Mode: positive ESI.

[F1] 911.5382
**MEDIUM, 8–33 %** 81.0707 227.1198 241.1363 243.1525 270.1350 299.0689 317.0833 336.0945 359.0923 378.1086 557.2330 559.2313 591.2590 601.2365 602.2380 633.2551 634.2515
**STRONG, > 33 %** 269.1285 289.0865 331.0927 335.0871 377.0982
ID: Low-mass fragments fit 81.0707 C6H9+. RT 6.7 min.

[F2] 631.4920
**WEAK, ≤ 8 %** 75.0444 [C3H7O2+] 81.0701 [C6H9+] 93.0707 [C7H9+] 95.0857 [C7H11+] 109.1023 121.1026 145.1026 205.1624 275.2041 293.1307 301.2178 [C20H29O2+] 313.2788 317.2146 318.2174 320.2330 335.2609 337.1209 376.2611 519.4118
**MEDIUM, 8–33 %** 319.2240 [C18H32NaO3+] 375.2496 [C21H36NaO4+]
**STRONG, > 33 %** 631.4896 [C37H68NaO6+ precursor]
ID: Ion formula probably C37H68NaO6+. RT 6.7 min.

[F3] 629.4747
**WEAK, ≤ 8 %** 75.0444 [C3H7O2+] 81.0708 [C6H9+] 83.0863 [C6H11+] 89.0605 95.0856 [C7H11+] 109.1021 [C8H13+] 133.1026 147.1188 275.2039 303.2384 313.2788 317.1730 318.2117 319.2236 [C18H32NaO3+] 335.2638 374.2385 375.2495 [C21H36NaO4+] 519.4127 579.2349
**MEDIUM, 8–33 %** 317.2085 [C18H30NaO3+] 373.2351 [C21H34NaO4+]
**STRONG, > 33 %** 629.4753 [C37H66NaO6+ precursor]
ID: Ion formula probably C37H66NaO6+. RT 6.7 min.

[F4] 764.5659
**WEAK, ≤ 8 %** 80.0553 81.0708 [C6H9+] 87.0450 [C4H7O2+] 89.0606 95.0863 [C7H11+] 102.0676 109.1020 [C8H13+] 117.0911 [C6H13O2+] 121.1024 124.0808 133.0878 146.0951 151.0773 168.1084 175.1346 [C12H17N+•] 177.1144 190.1208 [C10H17NNaO+] 308.1544 348.2918 [C22H38NO2+] 447.3545 482.3083 [C24H45NNaO7+]
**STRONG, > 33 %** 764.5651 [C42H79NNaO9+ precursor]
ID: Ion formula probably C42H79NNaO9+. A better scan would help confirm this. RT 6.7 min.

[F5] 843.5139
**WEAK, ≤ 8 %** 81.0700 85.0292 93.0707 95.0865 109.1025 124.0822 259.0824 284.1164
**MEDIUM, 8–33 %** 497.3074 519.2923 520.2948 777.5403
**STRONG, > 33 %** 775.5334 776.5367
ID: Low-mass fragments fit 95.0865 C7H11+, 81.0700 C6H9+. RT 6.8 min.

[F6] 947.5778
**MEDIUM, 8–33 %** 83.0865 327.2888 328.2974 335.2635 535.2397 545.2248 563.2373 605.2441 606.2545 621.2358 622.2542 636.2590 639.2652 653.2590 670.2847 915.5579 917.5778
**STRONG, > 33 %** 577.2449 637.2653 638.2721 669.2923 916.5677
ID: Low-mass fragments fit 83.0865 C6H11+. RT 6.8 min.

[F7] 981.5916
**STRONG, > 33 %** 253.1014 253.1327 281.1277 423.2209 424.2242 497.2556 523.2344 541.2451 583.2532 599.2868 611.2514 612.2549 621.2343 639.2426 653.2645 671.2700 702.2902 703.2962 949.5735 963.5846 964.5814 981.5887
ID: Precursor loses H2O to 963.5846. RT 6.8 min.

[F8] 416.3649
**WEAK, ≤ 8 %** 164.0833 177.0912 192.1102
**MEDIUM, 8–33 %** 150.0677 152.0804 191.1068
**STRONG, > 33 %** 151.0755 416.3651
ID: Formula candidates: C24H51NO2P+ (score 0.11, explains 80%). RT 6.8 min.

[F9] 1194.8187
**WEAK, ≤ 8 %** 164.1151 203.1430 [C14H19O+] 730.2936 785.3533 [C45H53O12+] 787.4796
**MEDIUM, 8–33 %** 83.0493 [C5H7O+] 107.0491 [C7H7O+ hydroxybenzyl] 149.0597 [C9H9O2+] 205.1223 [C13H17O2+] 220.1777 415.1750 [C23H27O7+] 564.2307 619.2899 620.2933 675.3526 [C40H51O9+] 676.3561 729.2902 [C41H45O12+] 731.4149 [C44H59O9+] 732.4183
**STRONG, > 33 %** 163.1117 [C11H15O+] 219.1744 [C15H23O+ (piece *Cc1cc(C(C)(C)C)c(O)c(C(C)(C)C)c1)] 563.2275
ID: [M+NH4]+ of C73H108O12, probably Antioxidant 1010, CC(C)(C)c1cc(CCC(=O)OCC(COC(=O)CCc2cc(C(C)(C)C)c(O)c(C(C)(C)C)c2)(COC(=O)CCc2cc(C(C)(C)C)c(O)c(C(C)(C)C)c2)COC(=O)CCc2cc(C(C)(C)C)c(O)c(C(C)(C)C)c2)cc(C(C)(C)C)c1O. RT 6.8 min.
Possible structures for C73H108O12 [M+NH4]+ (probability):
Antioxidant 1010, CC(C)(C)c1cc(CCC(=O)OCC(COC(=O)CCc2cc(C(C)(C)C)c(O)c(C(C)(C)C)c2)(COC(=O)CCc2cc(C(C)(C)C)c(O)c(C(C)(C)C)c2)COC(=O)CCc2cc(C(C)(C)C)c(O)c(C(C)(C)C)c2)cc(C(C)(C)C)c1O: 84%
other: 16%

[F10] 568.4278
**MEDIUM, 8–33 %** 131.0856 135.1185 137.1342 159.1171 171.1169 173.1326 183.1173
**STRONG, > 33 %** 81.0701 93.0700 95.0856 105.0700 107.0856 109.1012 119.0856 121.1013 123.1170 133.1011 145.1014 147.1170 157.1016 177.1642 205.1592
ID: Formula candidates: C36H59NO2P+ (score 0.08, explains 96%). Low-mass fragments fit 173.1326 C13H17+, 171.1169 C13H15+, 159.1171 C12H15+, 157.1016 C12H13+, 147.1170 C11H15+, 145.1014 C11H13+, 131.0856 C10H11+, 123.1170 C9H15+, 119.0856 C9H11+, 109.1012 C8H13+, 107.0856 C8H11+, 105.0700 C8H9+, 95.0856 C7H11+, 93.0700 C7H9+, 81.0701 C6H9+. RT 6.9 min.

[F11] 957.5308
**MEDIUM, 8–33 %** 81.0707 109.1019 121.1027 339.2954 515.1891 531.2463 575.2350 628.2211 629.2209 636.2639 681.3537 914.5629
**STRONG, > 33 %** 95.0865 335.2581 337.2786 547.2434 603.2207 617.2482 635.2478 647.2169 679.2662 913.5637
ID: Low-mass fragments fit 109.1019 C8H13+, 95.0865 C7H11+, 81.0707 C6H9+. RT 6.9 min.

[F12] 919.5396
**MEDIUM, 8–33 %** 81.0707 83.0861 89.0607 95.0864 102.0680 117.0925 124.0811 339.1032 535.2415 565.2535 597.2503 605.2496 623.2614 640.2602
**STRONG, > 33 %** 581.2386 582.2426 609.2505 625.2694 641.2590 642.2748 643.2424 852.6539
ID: Low-mass fragments fit 95.0864 C7H11+, 89.0607 C4H9O2+, 83.0861 C6H11+, 81.0707 C6H9+. RT 6.9 min.

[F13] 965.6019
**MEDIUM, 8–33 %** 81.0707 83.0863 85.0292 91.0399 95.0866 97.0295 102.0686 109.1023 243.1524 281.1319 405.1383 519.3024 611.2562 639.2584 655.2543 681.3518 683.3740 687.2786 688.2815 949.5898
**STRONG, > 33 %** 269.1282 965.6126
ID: Low-mass fragments fit 91.0399 C3H7O3+, 85.0292 C4H5O2+, 83.0863 C6H11+, 81.0707 C6H9+. RT 6.9 min.

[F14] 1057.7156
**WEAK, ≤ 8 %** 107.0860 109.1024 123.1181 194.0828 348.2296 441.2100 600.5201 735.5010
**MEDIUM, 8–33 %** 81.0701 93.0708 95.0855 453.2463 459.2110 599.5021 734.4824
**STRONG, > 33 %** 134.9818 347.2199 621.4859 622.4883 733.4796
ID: Low-mass fragments fit 95.0855 C7H11+, 93.0708 C7H9+, 81.0701 C6H9+. RT 6.9 min.

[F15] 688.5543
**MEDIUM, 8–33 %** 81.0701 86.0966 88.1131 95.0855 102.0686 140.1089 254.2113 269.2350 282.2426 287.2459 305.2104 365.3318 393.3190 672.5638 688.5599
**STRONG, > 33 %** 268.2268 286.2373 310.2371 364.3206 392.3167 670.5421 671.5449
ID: Formula candidates: C42H74NO6+ (score 0.56, explains 87%). The first would be C42H73NO6 as [M+H]+. If C42H74NO6+: fragments: 670.5421 C42H72NO5+, 392.3167 C24H42NO3+, 364.3206 C23H42NO2+, 310.2371 C18H32NO3+, 305.2104 C19H29O3+, 286.2373 C16H32NO3+, 282.2426 C17H32NO2+, 268.2268 C16H30NO2+, 254.2113 C15H28NO2+, 95.0855 C7H11+, 88.1131 C5H14N+, 86.0966 C5H12N+, 81.0701 C6H9+. Precursor loses H2O to 670.5421. RT 6.9 min.

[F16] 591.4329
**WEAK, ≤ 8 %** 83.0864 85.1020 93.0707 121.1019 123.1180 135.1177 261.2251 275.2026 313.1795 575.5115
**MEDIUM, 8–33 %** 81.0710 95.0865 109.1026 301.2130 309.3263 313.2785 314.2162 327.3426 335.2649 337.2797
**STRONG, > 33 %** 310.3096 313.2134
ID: Low-mass fragments fit 95.0865 C7H11+. RT 6.9 min.

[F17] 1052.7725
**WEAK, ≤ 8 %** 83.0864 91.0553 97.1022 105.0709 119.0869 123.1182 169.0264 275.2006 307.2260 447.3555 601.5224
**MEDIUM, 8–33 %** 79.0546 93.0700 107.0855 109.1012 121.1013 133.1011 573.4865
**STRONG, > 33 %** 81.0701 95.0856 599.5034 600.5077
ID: Low-mass fragments fit 109.1012 C8H13+, 107.0855 C8H11+, 95.0856 C7H11+, 93.0700 C7H9+, 83.0864 C6H11+, 81.0701 C6H9+, 79.0546 C6H7+. RT 6.9 min.

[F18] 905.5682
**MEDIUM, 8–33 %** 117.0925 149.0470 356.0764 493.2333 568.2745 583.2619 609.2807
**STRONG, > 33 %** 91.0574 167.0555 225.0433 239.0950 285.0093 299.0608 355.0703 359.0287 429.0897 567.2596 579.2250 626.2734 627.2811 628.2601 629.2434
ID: Ion formula probably C55H75N4O7+. What was isolated is the M+2 isotope of that ion. RT 6.9 min.

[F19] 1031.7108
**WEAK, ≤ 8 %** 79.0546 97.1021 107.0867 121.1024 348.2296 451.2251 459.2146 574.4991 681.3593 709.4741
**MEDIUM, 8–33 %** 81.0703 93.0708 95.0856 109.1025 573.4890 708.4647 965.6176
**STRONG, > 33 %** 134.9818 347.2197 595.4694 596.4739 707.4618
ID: Low-mass fragments fit 95.0856 C7H11+, 93.0708 C7H9+, 81.0703 C6H9+. RT 6.9 min.

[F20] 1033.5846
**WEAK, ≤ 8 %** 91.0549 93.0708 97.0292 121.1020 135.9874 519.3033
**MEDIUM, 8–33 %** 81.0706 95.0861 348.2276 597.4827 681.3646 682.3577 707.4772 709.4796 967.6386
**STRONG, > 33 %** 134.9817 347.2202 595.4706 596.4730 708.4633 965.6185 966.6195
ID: Precursor loses C12H20O10 to 709.4796. Low-mass fragments fit 97.0292 C5H5O2+, 95.0861 C7H11+, 93.0708 C7H9+, 91.0549 C7H7+, 81.0706 C6H9+. RT 6.9 min.

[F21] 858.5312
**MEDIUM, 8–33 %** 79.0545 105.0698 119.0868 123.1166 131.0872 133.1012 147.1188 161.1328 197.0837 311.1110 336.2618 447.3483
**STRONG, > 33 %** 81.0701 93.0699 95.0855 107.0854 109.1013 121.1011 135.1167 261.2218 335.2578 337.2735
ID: Low-mass fragments fit 161.1328 C12H17+, 135.1167 C10H15+, 123.1166 C9H15+, 109.1013 C8H13+, 107.0854 C8H11+, 105.0698 C8H9+, 95.0855 C7H11+, 93.0699 C7H9+, 81.0701 C6H9+, 79.0545 C6H7+. RT 7.0 min.

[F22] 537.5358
**WEAK, ≤ 8 %** 282.2358 282.2495 300.3081 537.5353 [C34H69N2O2+ precursor]
**MEDIUM, 8–33 %** 283.2818 299.3050 [C18H39N2O+]
**STRONG, > 33 %** 281.2947 [C18H37N2+] 282.2780 [C18H36NO+]
ID: Tentatively N-[2-(hexadecanoylamino)ethyl]hexadecanamide, CCCCCCCCCCCCCCCC(=O)NCCNC(=O)CCCCCCCCCCCCCCC or a related isomer (C34H68N2O2, [M+H]+). Likely class: Fatty Acyls. RT 7.0 min.
Possible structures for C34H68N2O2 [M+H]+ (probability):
N-[2-(hexadecanoylamino)ethyl]hexadecanamide, CCCCCCCCCCCCCCCC(=O)NCCNC(=O)CCCCCCCCCCCCCCC: 68%
other: 32%

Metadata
Organism or sample type: Zea mays with Bacillus subtilis
MS platform: Q-Exactive
Preparation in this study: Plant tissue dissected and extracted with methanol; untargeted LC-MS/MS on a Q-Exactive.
Sample metadata: material: corn plant tissue; extract: methanol; treatment: Bacillus subtilis inoculation
Dataset: Corn-Bacillus Interaction V
